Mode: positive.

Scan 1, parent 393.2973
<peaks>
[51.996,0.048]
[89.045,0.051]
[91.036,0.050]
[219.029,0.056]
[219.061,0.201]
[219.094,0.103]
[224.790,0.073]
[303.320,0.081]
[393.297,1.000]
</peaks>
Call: Tentative composition C22H42NaO4+. A better scan would help confirm this. Retention time: 6.5 min.

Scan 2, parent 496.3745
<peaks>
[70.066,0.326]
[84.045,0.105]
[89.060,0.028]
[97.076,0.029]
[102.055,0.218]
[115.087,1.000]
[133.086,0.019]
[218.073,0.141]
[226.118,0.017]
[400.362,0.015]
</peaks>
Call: Tentative composition C27H50N3O5+. Estimated probability 0.62. Retention time: 5.8 min.
Peaks:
  70.066 C4H8N+
  84.045 C4H6NO+
  102.055 C4H8NO2+
  115.087 C5H11N2O+

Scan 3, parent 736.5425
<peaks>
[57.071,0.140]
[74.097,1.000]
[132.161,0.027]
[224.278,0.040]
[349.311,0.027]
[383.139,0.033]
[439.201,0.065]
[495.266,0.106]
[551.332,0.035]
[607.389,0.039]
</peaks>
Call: Tentative composition C51H71NNaO+. A better scan would help confirm this. Estimated probability 0.85. Retention time: 6.6 min.
Peaks:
  57.071 C4H9+
  74.097 C4H12N+
  495.266 C35H36NaO+

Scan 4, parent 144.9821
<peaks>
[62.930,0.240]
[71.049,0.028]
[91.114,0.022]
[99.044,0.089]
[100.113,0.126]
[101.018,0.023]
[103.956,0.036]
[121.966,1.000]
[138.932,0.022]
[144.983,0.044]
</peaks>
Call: Reads as inorganic or metal-containing ion. Estimated probability 0.80. Retention time: 6.0 min.

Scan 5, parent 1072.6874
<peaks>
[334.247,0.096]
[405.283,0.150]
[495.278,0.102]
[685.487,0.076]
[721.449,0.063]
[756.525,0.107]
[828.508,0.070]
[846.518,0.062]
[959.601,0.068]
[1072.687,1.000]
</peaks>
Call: Tentatively CC(C)CCCCCCCCCCC1CC(O)=NC(CCC(=O)O)C(O)=NC(CC(C)C)C(O)=NC(CC(C)C)C(O)=NC(CC(C)C)C(O)=NC(CC(=O)O)C(O)=NC(CC(C)C)C(O)=NC(C(C)C)C(=O)O1 or a related isomer (C54H95N7O13, [M+Na]+). Likely class: Peptidomimetics. Estimated probability 0.51. Retention time: 6.3 min.
Peaks:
  405.283 C17H37N6O5+
  959.601 C51H83N4O13+ (C3H12N3Na lost)
  1072.687 C54H95N7NaO13+ precursor

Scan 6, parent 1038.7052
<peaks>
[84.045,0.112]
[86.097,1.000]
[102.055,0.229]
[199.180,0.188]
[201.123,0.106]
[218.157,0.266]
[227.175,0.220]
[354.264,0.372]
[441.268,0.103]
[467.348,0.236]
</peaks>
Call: Tentatively CC(C)CCCCCCCCCCCC(=O)NC(CCC(=O)O)C(=O)NC(CC(C)C)C(=O)NC(CC(C)C)C(=O)NC(C(=O)NC(CC(=O)O)C(=O)NC(CC(C)C)C(=O)NC(CC(C)C)C(=O)O)C(C)C or a related isomer (C53H95N7O13, [M+H]+). Estimated probability 0.51. Retention time: 6.2 min.
Ranked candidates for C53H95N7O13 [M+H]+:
  0.24 CC(C)CCCCCCCCCCCC(=O)NC(CCC(=O)O)C(=O)NC(CC(C)C)C(=O)NC(CC(C)C)C(=O)NC(C(=O)NC(CC(=O)O)C(=O)NC(CC(C)C)C(=O)NC(CC(C)C)C(=O)O)C(C)C
  0.03 CCCCCCCCCCCCCCC(=O)NC(CCC(=O)O)C(=O)NC(CC(C)C)C(=O)NC(CC(C)C)C(=O)NC(C(=O)NC(CC(=O)O)C(=O)NC(CC(C)C)C(=O)NC(CC(C)C)C(=O)O)C(C)C (in silico)
  0.73 other
Peaks:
  84.045 C4H6NO+
  86.097 C5H12N+
  102.055 C4H8NO2+
  199.180 C11H23N2O+
  227.175 C12H23N2O2+
  354.264 C20H36NO4+
  441.268 C16H37N6O8+

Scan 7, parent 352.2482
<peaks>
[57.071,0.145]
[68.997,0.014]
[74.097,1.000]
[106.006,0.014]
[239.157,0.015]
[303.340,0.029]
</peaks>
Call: Tentative composition C20H34NO4+. Estimated probability 0.69. Retention time: 5.8 min.
Peaks:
  57.071 C4H9+
  74.097 C4H12N+

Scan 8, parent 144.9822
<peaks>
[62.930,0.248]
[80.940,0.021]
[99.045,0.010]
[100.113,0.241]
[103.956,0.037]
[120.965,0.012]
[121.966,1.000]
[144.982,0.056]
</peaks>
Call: Reads as inorganic or metal-containing ion. Estimated probability 0.80. Retention time: 8.2 min.

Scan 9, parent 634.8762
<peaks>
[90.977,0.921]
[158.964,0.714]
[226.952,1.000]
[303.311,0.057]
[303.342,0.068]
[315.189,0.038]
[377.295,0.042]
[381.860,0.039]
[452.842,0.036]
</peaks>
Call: Reads as inorganic or metal-containing ion. Estimated probability 0.80. Retention time: 8.1 min.

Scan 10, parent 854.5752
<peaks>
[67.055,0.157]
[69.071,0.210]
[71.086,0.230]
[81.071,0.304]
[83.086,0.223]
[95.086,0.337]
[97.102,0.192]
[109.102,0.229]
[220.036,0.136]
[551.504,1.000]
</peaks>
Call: Ion C43H85NO13P+, likely [M+H]+ of C43H84NO13P; structure open. Likely class: Glycerophospholipids. Estimated probability 0.82. Retention time: 8.2 min.
Ranked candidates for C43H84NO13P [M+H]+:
  0.60 CCCCCCCCCCCCCCCC(=O)OCC(COP(=O)(O)OCCNCC1(O)OCC(O)C(O)C1O)OC(=O)CCCCCCCCCCCCCCC
  0.40 other
Peaks:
  67.055 C5H7+
  69.071 C5H9+
  71.086 C5H11+
  81.071 C6H9+
  83.086 C6H11+
  95.086 C7H11+
  97.102 C7H13+
  109.102 C8H13+
  220.036 C11H8O5+•
  551.504 C35H67O4+

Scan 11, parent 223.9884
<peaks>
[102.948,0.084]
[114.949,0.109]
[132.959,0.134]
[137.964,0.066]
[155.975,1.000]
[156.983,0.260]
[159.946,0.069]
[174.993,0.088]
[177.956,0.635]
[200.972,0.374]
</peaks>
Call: Reads as inorganic or metal-containing ion. Estimated probability 0.80. Retention time: 8.2 min.

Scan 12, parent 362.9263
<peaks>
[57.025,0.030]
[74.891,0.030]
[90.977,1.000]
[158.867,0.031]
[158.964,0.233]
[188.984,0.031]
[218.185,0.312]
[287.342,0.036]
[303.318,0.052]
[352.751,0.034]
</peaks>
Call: Reads as inorganic or metal-containing ion. Estimated probability 0.65. Retention time: 8.1 min.

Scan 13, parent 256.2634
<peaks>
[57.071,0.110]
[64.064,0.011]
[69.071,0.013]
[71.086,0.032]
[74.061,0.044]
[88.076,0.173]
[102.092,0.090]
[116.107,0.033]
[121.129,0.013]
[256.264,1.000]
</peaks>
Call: [M+H]+ of C16H33NO; probably Palmitamide, CCCCCCCCCCCCCCCC(N)=O or a near isomer. Likely class: Fatty Acyls. Estimated probability 0.87. Retention time: 6.1 min.
Ranked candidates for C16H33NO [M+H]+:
  0.87 Palmitamide, CCCCCCCCCCCCCCCC(N)=O
  0.13 other
Peaks:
  57.071 C4H9+ (C12H25NO lost)
  69.071 C5H9+ (C11H25NO lost)
  71.086 C5H11+ (C11H23NO lost)
  74.061 C3H8NO+ (C13H26 lost)
  88.076 C4H10NO+ (C12H24 lost)
  102.092 C5H12NO+ (C11H22 lost)
  116.107 C6H14NO+ (C10H20 lost)
  256.264 C16H34NO+ precursor

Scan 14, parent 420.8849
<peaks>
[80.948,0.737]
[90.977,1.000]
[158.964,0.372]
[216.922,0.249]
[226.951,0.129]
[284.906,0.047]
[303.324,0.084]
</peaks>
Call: Reads as inorganic or metal-containing ion. Estimated probability 0.80. Retention time: 8.2 min.

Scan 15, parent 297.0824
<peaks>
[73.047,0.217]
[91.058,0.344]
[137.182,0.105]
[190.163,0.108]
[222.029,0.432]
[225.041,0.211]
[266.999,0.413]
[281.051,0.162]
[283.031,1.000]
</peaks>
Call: Likely iron adduct ion: FeC10H25O4S+. Estimated probability 0.68. Retention time: 5.8 min.

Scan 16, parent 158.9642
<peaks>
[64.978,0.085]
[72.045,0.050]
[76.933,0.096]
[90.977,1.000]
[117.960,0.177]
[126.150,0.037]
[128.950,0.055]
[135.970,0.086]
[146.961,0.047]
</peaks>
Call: Reads as inorganic or metal-containing ion. Estimated probability 0.80. Retention time: 8.2 min.

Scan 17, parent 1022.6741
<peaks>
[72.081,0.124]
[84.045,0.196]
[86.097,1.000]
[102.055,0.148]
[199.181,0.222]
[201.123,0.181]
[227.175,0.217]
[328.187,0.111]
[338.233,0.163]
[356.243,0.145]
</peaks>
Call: Ion C52H92N7O13+, likely [M+H]+ of C52H91N7O13; structure open. Likely class: Peptidomimetics. Estimated probability 1.00. Retention time: 6.2 min.
Ranked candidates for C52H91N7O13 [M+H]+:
  0.30 Surfactin B, CC(C)CCCCCCCCC1CC(=O)NC(CCC(=O)O)C(=O)NC(CC(C)C)C(=O)NC(CC(C)C)C(=O)NC(C(C)C)C(=O)NC(CC(=O)O)C(=O)NC(CC(C)C)C(=O)NC(CC(C)C)C(=O)O1
  0.17 CCC(C)CCCCCCCC1CC(=O)NC(CCC(=O)O)C(=O)NC(CC(C)C)C(=O)NC(CC(C)C)C(=O)NC(C(C)C)C(=O)NC(CC(=O)O)C(=O)NC(CC(C)C)C(=O)NC(CC(C)C)C(=O)O1
  0.16 CCC(C)C1NC(=O)C(CC(C)C)NC(=O)C(CC(=O)O)NC(=O)C(C(C)C)NC(=O)C(CC(C)C)NC(=O)C(CC(C)C)NC(=O)C(CCC(=O)O)NC(=O)CC(CCCCCCCCC(C)C)OC1=O
  0.09 Surfactin, CCCCCCCCCCCC1CC(=O)NC(CCC(=O)O)C(=O)NC(CC(C)C)C(=O)NC(CC(C)C)C(=O)NC(C(C)C)C(=O)NC(CC(=O)O)C(=O)NC(CC(C)C)C(=O)NC(CC(C)C)C(=O)O1
  0.28 other
Peaks:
  72.081 C4H10N+
  84.045 C4H6NO+
  86.097 C5H12N+
  102.055 C4H8NO2+
  199.181 C11H23N2O+
  201.123 C9H17N2O3+
  227.175 C12H23N2O2+
  328.187 C15H26N3O5+
  338.233 C19H32NO4+
  356.243 C19H34NO5+

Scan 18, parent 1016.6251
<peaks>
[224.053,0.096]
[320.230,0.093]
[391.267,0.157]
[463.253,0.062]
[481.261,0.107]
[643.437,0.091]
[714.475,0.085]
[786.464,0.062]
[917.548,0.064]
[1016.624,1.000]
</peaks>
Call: Tentative composition C50H87N7NaO13+. Likely class: Peptidomimetics. Estimated probability 0.76. Retention time: 6.1 min.
Peaks:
  320.230 C13H30N5O4+
  391.267 C16H35N6O5+
  1016.624 C50H87N7NaO13+ precursor

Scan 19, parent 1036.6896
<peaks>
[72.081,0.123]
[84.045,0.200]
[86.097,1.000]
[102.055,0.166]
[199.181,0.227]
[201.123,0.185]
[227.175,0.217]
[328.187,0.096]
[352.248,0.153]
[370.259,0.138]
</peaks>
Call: Ion C53H94N7O13+, likely [M+H]+ of C53H93N7O13; structure open. Estimated probability 1.00. Retention time: 6.2 min.
Ranked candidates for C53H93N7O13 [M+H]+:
  0.30 Surfactin C, CC(C)CCCCCCCCCC1CC(O)=NC(CCC(=O)O)C(O)=NC(CC(C)C)C(O)=NC(CC(C)C)C(O)=NC(C(C)C)C(O)=NC(CC(=O)O)C(O)=NC(CC(C)C)C(O)=NC(CC(C)C)C(=O)O1
  0.15 CCCCCCCCCCCCC1CC(=O)NC(CCC(=O)O)C(=O)NC(CC(C)C)C(=O)NC(CC(C)C)C(=O)NC(C(C)C)C(=O)NC(CC(=O)O)C(=O)NC(CC(C)C)C(=O)NC(CC(C)C)C(=O)O1
  0.07 CC(C)CCCCCCCCCCC1OC(=O)C(CC(C)C)NC(=O)C(CC(C)C)NC(=O)C(CC(=O)O)NC(=O)C(C(C)C)NC(=O)C(CC(C)C)NC(=O)C(CC(C)C)NC(=O)C(CCC(=O)O)NC1=O
  0.06 CCC(C)CCCCCCCCC1CC(O)=NC(CCC(=O)O)C(O)=NC(CC(C)C)C(O)=NC(CC(C)C)C(O)=NC(C(C)C)C(O)=NC(CC(=O)O)C(O)=NC(CC(C)C)C(O)=NC(CC(C)C)C(=O)O1
  0.05 CCC(C)CCCCCCCCC1CC(=O)NC(CCC(=O)O)C(=O)NC(CC(C)C)C(=O)NC(CC(C)C)C(=O)NC(C(C)C)C(=O)NC(CC(=O)O)C(=O)NC(CC(C)C)C(=O)NC(C(C)CC)C(=O)O1
  0.37 other
Peaks:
  72.081 C4H10N+
  84.045 C4H6NO+
  86.097 C5H12N+
  102.055 C4H8NO2+
  199.181 C11H23N2O+
  201.123 C9H17N2O3+
  227.175 C12H23N2O2+
  328.187 C15H26N3O5+
  352.248 C20H34NO4+

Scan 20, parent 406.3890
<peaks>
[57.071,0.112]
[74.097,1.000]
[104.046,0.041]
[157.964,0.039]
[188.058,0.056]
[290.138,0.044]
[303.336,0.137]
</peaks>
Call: Tentative composition C23H52NO4+. A better scan would help confirm this. Estimated probability 0.73. Retention time: 6.0 min.
Peaks:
  57.071 C4H9+
  74.097 C4H12N+

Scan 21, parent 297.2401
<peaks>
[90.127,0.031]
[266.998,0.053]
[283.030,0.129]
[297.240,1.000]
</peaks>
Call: Reads as siloxane background ion. A better scan would help confirm this. Estimated probability 0.93. Retention time: 5.9 min.

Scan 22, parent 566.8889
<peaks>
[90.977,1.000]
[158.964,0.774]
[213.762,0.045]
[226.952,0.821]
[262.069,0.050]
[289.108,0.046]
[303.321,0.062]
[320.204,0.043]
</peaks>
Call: Reads as inorganic or metal-containing ion. Estimated probability 0.80. Retention time: 8.1 min.

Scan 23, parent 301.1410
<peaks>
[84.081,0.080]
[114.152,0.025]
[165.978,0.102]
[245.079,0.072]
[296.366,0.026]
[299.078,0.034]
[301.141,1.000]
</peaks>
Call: Mass differences fit C4H8 to 245.079. Fragments with one fitting formula: 84.081 C5H10N+. No formula scored well. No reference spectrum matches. Retention time: 5.8 min.

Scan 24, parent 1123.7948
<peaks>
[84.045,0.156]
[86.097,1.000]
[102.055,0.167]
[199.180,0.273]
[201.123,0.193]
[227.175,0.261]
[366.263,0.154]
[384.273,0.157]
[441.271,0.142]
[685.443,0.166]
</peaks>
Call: Ion C58H107N8O13+, likely [M+NH4]+ of C58H103N7O13; structure open. Estimated probability 0.79. Retention time: 6.3 min.
Peaks:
  84.045 C4H6NO+
  86.097 C5H12N+
  102.055 C4H8NO2+
  199.180 C11H23N2O+
  201.123 C9H17N2O3+
  227.175 C12H23N2O2+
  366.263 C17H32N7O2+
  384.273 C17H34N7O3+
  685.443 C39H61N2O8+

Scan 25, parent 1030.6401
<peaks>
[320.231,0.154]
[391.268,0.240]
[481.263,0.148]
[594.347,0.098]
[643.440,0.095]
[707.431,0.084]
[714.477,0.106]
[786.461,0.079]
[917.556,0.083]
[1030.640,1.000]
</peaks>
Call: Ion C51H89N7NaO13+, likely [M+Na]+ of C51H89N7O13; structure open. Estimated probability 0.95. Retention time: 6.1 min.
Ranked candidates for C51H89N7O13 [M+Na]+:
  0.26 Surfactin A, CC(C)CCCCCCCC1CC(=O)NC(CCC(=O)O)C(=O)NC(CC(C)C)C(=O)NC(CC(C)C)C(=O)NC(C(C)C)C(=O)NC(CC(=O)O)C(=O)NC(CC(C)C)C(=O)NC(CC(C)C)C(=O)O1
  0.13 CCC(C)CCCCCCC1CC(=O)NC(CCC(=O)O)C(=O)NC(CC(C)C)C(=O)NC(CC(C)C)C(=O)NC(C(C)C)C(=O)NC(CC(=O)O)C(=O)NC(CC(C)C)C(=O)NC(C(C)CC)C(=O)O1
  0.12 CCC(C)C1NC(=O)C(CC(C)C)NC(=O)C(CC(=O)O)NC(=O)C(C(C)C)NC(=O)C(CC(C)C)NC(=O)C(CC(C)C)NC(=O)C(CCC(=O)O)NC(=O)CC(CCCCCCCC(C)C)OC1=O
  0.10 Gageostatin C, CCC(C)CC(C)CCCC=CC(=O)NC(CCC(=O)O)C(=O)NC(CC(C)C)C(=O)NC(CC(C)C)C(=O)NC(C(=O)NC(CC(=O)O)C(=O)NC(CC(C)C)C(=O)NC(CC(C)C)C(=O)O)C(C)C
  0.09 CCC(C)CCCCCCC1CC(=O)NC(CCC(=O)O)C(=O)NC(CC(C)C)C(=O)NC(CC(C)C)C(=O)NC(C(C)C)C(=O)NC(CC(=O)O)C(=O)NC(CC(C)C)C(=O)NC(CC(C)C)C(=O)O1
  0.30 other
Peaks:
  917.556 C45H78N6NaO12+ (C6H11NO lost)
  1030.640 C51H89N7NaO13+ precursor

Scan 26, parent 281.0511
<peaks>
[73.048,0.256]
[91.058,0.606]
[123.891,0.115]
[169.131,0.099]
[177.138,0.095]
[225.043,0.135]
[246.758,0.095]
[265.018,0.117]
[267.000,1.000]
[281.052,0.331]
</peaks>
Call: Reads as siloxane background ion. Estimated probability 0.95. Retention time: 5.8 min.

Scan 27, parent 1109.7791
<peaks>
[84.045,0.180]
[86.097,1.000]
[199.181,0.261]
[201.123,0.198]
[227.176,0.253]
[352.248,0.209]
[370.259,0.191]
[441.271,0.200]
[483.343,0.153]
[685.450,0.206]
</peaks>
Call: Ion C57H105N8O13+, likely [M+NH4]+ of C57H101N7O13; structure open. Likely class: Peptidomimetics. Estimated probability 0.89. Retention time: 6.2 min.
Peaks:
  84.045 C4H6NO+
  86.097 C5H12N+
  199.181 C11H23N2O+
  201.123 C9H17N2O3+
  227.176 C12H23N2O2+
  352.248 C20H34NO4+
  370.259 C20H36NO5+
  483.343 C26H47N2O6+

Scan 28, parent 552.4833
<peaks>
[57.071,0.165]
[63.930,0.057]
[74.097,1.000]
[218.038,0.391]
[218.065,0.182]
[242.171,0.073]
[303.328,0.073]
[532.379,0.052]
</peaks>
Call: Fragments with one fitting formula: 74.097 C4H12N+, 57.071 C4H9+. No formula scored well. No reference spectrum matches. Retention time: 6.1 min.

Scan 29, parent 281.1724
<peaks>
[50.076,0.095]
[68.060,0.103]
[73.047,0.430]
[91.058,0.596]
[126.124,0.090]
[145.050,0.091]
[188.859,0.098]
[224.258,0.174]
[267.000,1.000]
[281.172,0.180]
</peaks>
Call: Reads as siloxane background ion. Estimated probability 0.95. Retention time: 5.8 min.

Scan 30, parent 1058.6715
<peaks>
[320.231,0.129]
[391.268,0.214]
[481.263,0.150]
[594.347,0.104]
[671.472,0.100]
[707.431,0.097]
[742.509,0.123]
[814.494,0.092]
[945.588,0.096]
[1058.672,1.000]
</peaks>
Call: Ion C53H93N7NaO13+, likely [M+Na]+ of C53H93N7O13; structure open. Likely class: Peptidomimetics. Estimated probability 0.99. Retention time: 6.2 min.
Ranked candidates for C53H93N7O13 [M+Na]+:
  0.30 Surfactin C, CC(C)CCCCCCCCCC1CC(O)=NC(CCC(=O)O)C(O)=NC(CC(C)C)C(O)=NC(CC(C)C)C(O)=NC(C(C)C)C(O)=NC(CC(=O)O)C(O)=NC(CC(C)C)C(O)=NC(CC(C)C)C(=O)O1
  0.10 CC(C)CCCCCCCCCCC1OC(=O)C(CC(C)C)NC(=O)C(CC(C)C)NC(=O)C(CC(=O)O)NC(=O)C(C(C)C)NC(=O)C(CC(C)C)NC(=O)C(CC(C)C)NC(=O)C(CCC(=O)O)NC1=O
  0.10 CCCCCCCCCCCCC1CC(=O)NC(CCC(=O)O)C(=O)NC(CC(C)C)C(=O)NC(CC(C)C)C(=O)NC(C(C)C)C(=O)NC(CC(=O)O)C(=O)NC(CC(C)C)C(=O)NC(CC(C)C)C(=O)O1
  0.06 CCC(C)CCCCCCCCC1CC(O)=NC(CCC(=O)O)C(O)=NC(CC(C)C)C(O)=NC(CC(C)C)C(O)=NC(C(C)C)C(O)=NC(CC(=O)O)C(O)=NC(CC(C)C)C(O)=NC(CC(C)C)C(=O)O1
  0.06 CCC(C)CCCCCCCCC1CC(=O)NC(CCC(=O)O)C(=O)NC(CC(C)C)C(=O)NC(CC(C)C)C(=O)NC(C(C)C)C(=O)NC(CC(=O)O)C(=O)NC(CC(C)C)C(=O)NC(C(C)CC)C(=O)O1
  0.38 other
Peaks:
  945.588 C47H82N6NaO12+ (C6H11NO lost)
  1058.672 C53H93N7NaO13+ precursor

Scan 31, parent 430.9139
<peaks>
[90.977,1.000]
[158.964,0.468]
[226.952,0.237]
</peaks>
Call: Likely salt cluster ion: C6H6O12Na7+. Estimated probability 0.84. Retention time: 8.1 min.

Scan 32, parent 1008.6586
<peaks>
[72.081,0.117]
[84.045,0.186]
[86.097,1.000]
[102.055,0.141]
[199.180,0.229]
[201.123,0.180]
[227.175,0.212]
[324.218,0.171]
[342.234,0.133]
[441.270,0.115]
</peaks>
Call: Ion C51H90N7O13+, likely [M+H]+ of C51H89N7O13; structure open. Likely class: Peptidomimetics. Estimated probability 0.99. Retention time: 6.1 min.
Ranked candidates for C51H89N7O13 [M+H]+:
  0.30 Surfactin A, CC(C)CCCCCCCC1CC(=O)NC(CCC(=O)O)C(=O)NC(CC(C)C)C(=O)NC(CC(C)C)C(=O)NC(C(C)C)C(=O)NC(CC(=O)O)C(=O)NC(CC(C)C)C(=O)NC(CC(C)C)C(=O)O1
  0.16 CCC(C)CCCCCCC1CC(=O)NC(CCC(=O)O)C(=O)NC(CC(C)C)C(=O)NC(CC(C)C)C(=O)NC(C(C)C)C(=O)NC(CC(=O)O)C(=O)NC(CC(C)C)C(=O)NC(C(C)CC)C(=O)O1
  0.16 CCC(C)CCCCCCC1CC(=O)NC(CCC(=O)O)C(=O)NC(CC(C)C)C(=O)NC(CC(C)C)C(=O)NC(C(C)C)C(=O)NC(CC(=O)O)C(=O)NC(CC(C)C)C(=O)NC(CC(C)C)C(=O)O1
  0.13 CCC(C)C1NC(=O)C(CC(C)C)NC(=O)C(CC(=O)O)NC(=O)C(C(C)C)NC(=O)C(CC(C)C)NC(=O)C(CC(C)C)NC(=O)C(CCC(=O)O)NC(=O)CC(CCCCCCCC(C)C)OC1=O
  0.25 other
Peaks:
  72.081 C4H10N+
  84.045 C4H6NO+
  86.097 C5H12N+
  102.055 C4H8NO2+
  199.180 C11H23N2O+
  201.123 C9H17N2O3+
  227.175 C12H23N2O2+
  324.218 C18H30NO4+

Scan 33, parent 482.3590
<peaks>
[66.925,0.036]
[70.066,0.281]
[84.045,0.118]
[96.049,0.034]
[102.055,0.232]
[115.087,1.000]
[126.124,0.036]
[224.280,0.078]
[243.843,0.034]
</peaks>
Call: Tentative composition C26H48N3O5+. Estimated probability 0.81. Retention time: 5.7 min.
Peaks:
  70.066 C4H8N+
  84.045 C4H6NO+
  102.055 C4H8NO2+
  115.087 C5H11N2O+

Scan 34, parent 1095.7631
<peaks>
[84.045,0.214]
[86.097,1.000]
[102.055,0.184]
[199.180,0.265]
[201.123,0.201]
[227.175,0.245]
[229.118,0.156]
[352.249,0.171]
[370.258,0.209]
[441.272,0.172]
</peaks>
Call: Tentative composition C56H103N8O13+. Estimated probability 0.53. Retention time: 6.3 min.
Peaks:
  84.045 C4H6NO+
  86.097 C5H12N+
  102.055 C4H8NO2+
  199.180 C11H23N2O+
  201.123 C9H17N2O3+
  227.175 C12H23N2O2+
  229.118 C10H17N2O4+
  352.249 C20H34NO4+
  370.258 C16H32N7O3+

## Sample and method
Listed for the study as a whole: Botrytis cinerea, Bacillus subtilis
Instrument: Q Exactive HF
Method: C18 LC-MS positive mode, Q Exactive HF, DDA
Study: Botrytis-Bacillus - Interaction
Accession: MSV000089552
